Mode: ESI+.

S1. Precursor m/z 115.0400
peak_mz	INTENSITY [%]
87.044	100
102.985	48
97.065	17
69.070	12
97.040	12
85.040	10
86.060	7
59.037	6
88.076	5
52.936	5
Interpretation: Ion C5H7O3+, likely [M+H]+ of C5H6O3; structure open. Observed at 9.1 min.
Peak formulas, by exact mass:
  87.044 C4H7O2+ (loss of CO)

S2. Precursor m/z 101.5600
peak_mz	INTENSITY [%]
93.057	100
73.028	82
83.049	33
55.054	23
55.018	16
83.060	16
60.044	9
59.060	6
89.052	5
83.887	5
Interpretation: No confident formula. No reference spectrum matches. Observed at 8.0 min.

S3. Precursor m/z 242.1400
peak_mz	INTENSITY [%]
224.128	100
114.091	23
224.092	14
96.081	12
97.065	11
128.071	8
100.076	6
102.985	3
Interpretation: Ion C12H20NO4+, likely [M+H]+ of C12H19NO4; structure open. Observed at 9.3 min.
Peak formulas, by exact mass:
  224.128 C12H18NO3+ (loss of H2O)
  128.071 C6H10NO2+
  114.091 C6H12NO+
  100.076 C5H10NO+
  97.065 C6H9O+
  96.081 C6H10N+

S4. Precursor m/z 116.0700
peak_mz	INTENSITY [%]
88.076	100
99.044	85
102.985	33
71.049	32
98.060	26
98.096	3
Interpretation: Ion C5H10NO2+, likely [M+H]+ of C5H9NO2; structure open. Observed at 8.5 min.
Peak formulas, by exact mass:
  99.044 C5H7O2+ (loss of NH3)
  98.060 C5H8NO+ (loss of H2O)
  88.076 C4H10NO+ (loss of CO)
  71.049 C4H7O+ (loss of CH3NO)

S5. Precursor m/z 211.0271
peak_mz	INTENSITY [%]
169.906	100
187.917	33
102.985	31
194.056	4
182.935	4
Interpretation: Reads as inorganic or metal-containing ion. Observed at 7.1 min.

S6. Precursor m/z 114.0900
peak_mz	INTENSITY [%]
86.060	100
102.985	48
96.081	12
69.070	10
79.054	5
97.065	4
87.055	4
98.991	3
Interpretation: Losses from the precursor: H2O to 96.081, C2H4 to 86.060. Low-mass fragments fit 96.081 C6H10N+, 86.060 C4H8NO+, 69.070 C5H9+. No confident formula. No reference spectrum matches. Observed at 9.3 min.

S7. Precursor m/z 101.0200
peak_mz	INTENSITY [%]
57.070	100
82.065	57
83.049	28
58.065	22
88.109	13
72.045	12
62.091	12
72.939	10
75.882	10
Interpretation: No confident formula. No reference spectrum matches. Observed at 7.0 min.

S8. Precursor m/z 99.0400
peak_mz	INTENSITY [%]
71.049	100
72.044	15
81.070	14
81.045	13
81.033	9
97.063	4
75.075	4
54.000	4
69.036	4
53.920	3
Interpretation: No confident formula. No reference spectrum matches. Observed at 9.2 min.

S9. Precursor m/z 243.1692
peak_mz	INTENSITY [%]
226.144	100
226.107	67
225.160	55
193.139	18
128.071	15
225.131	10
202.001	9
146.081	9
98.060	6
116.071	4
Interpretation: Ion C12H23N2O3+, likely [M+H]+ of C12H22N2O3; structure open. Observed at 9.1 min.
Peak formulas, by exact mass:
  226.144 C12H20NO3+ (loss of NH3)
  225.160 C12H21N2O2+ (loss of H2O)
  146.081 C6H12NO3+ (loss of C6H11N)
  128.071 C6H10NO2+
  116.071 C5H10NO2+
  98.060 C5H8NO+
Ranked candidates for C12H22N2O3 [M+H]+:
  NCCCCCCNC(=O)CC=CCC(=O)O (in silico): 14%
  other: 86%

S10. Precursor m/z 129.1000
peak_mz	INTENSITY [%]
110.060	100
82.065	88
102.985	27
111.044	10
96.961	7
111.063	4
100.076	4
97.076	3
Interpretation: Ion C6H13N2O+, likely [M+H]+ of C6H12N2O; structure open. Some main peaks are unassigned, so the spectrum may be mixed. Observed at 7.1 min.

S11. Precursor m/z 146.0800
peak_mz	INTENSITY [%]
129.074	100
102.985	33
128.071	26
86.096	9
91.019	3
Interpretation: Best ion formula, uncertain: C6H12NO3+. A better scan would help confirm this. Some main peaks are unassigned, so the spectrum may be mixed. Observed at 7.5 min.

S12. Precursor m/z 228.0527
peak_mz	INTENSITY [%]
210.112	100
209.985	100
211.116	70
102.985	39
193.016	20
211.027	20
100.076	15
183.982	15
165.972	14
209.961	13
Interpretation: Losses from the precursor: NH3 to 211.027, H2O + NH3 to 193.016. No confident formula. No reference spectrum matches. Observed at 8.9 min.

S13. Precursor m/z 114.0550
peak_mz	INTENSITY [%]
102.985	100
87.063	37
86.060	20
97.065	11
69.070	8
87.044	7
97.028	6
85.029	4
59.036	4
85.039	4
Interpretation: The ion is C5H8NO2+. Some main peaks are unassigned, so the spectrum may be mixed. Observed at 7.5 min.

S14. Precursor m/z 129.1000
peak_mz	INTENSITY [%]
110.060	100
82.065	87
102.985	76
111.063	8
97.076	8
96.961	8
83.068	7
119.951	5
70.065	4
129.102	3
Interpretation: Ion C6H13N2O+, likely [M+H]+ of C6H12N2O; structure open. Some main peaks are unassigned, so the spectrum may be mixed. Observed at 7.6 min.

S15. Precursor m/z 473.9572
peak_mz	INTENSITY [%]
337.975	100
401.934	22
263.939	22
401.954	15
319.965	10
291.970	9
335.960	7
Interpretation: Reads as inorganic or metal-containing ion. Observed at 6.9 min.

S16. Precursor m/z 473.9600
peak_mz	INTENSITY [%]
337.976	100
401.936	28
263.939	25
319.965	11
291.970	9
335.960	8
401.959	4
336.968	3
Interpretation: Reads as inorganic or metal-containing ion. Observed at 8.4 min.

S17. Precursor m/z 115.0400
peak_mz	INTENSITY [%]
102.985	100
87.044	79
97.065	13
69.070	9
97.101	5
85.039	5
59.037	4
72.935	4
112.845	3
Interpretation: Ion C5H7O3+, likely [M+H]+ of C5H6O3; structure open. Some main peaks are unassigned, so the spectrum may be mixed. Observed at 8.6 min.

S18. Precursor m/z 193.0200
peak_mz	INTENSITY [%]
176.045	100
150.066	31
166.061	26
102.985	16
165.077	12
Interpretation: Probably not a sample metabolite as such: calcium adduct ion, CaC5H13O3S+. Observed at 7.7 min.

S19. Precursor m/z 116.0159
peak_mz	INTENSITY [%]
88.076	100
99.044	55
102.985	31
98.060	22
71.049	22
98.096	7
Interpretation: No confident formula. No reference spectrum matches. Observed at 9.1 min.

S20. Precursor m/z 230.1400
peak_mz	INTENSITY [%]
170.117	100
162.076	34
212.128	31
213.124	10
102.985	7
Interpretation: Ranked ion formulas (unconfirmed): C11H20NO4+ (67% of fragment height). Top candidate: [M+H]+ of C11H19NO4. If C11H20NO4+: fragments: 212.128 C11H18NO3+, 170.117 C9H16NO2+, 162.076 C6H12NO4+. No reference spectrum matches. Observed at 8.5 min.

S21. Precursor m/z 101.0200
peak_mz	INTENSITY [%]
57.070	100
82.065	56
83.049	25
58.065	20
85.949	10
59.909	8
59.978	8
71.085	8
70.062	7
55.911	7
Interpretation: No confident formula. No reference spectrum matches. Observed at 7.6 min.

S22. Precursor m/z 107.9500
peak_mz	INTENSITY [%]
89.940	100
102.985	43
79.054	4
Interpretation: Reads as inorganic or metal-containing ion. Observed at 8.4 min.

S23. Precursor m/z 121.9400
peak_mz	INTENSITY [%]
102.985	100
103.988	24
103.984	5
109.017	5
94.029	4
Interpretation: Reads as inorganic or metal-containing ion. Observed at 8.2 min.

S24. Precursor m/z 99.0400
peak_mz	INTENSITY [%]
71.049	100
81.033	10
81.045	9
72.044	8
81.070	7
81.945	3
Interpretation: No confident formula. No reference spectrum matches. Observed at 8.5 min.

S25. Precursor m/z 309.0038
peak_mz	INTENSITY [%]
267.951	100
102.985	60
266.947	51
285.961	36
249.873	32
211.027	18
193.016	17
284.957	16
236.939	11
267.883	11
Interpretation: Reads as inorganic or metal-containing ion. Observed at 7.2 min.

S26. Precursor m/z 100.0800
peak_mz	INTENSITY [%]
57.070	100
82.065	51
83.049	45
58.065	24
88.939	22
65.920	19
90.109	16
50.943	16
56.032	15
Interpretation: No confident formula. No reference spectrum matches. Observed at 8.7 min.

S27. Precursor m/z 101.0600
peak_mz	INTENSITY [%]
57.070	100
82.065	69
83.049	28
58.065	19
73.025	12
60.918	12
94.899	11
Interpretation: Losses from the precursor: H2O to 83.049, CO2 to 57.070. Low-mass fragments fit 57.070 C4H9+. No confident formula. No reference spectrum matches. Observed at 8.4 min.

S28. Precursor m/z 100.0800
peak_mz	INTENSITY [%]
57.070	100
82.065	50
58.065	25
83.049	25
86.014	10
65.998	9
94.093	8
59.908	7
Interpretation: No confident formula. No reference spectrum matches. Observed at 7.6 min.

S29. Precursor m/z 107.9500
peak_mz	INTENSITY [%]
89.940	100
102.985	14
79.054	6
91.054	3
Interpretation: Reads as inorganic or metal-containing ion. Observed at 7.8 min.

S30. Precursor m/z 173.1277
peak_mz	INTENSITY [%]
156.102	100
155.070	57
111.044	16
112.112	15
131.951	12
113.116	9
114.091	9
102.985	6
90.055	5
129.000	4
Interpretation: Ion C8H17N2O2+, likely [M+H]+ of C8H16N2O2; structure open. Observed at 9.5 min.
Peak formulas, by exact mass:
  156.102 C8H14NO2+ (loss of NH3)
  114.091 C6H12NO+ (loss of C2H5NO)
  112.112 C7H14N+ (loss of CH3NO2)
  90.055 C3H8NO2+ (loss of C5H9N)
Ranked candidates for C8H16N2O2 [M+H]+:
  N',N'-dimethylhexanediamide, CN(C)C(=O)CCCCC(N)=O: 15%
  other: 85%

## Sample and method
Source given for the study: environmental samples
Acquired on: LTQ Orbitrap Velos Pro
Material: stream water
Microcosm type: abiotic
Setting: Laurel stream
Health: hydraulic fracturing impacted
Time: day 0
Treatment: DBNPA biocide
Study: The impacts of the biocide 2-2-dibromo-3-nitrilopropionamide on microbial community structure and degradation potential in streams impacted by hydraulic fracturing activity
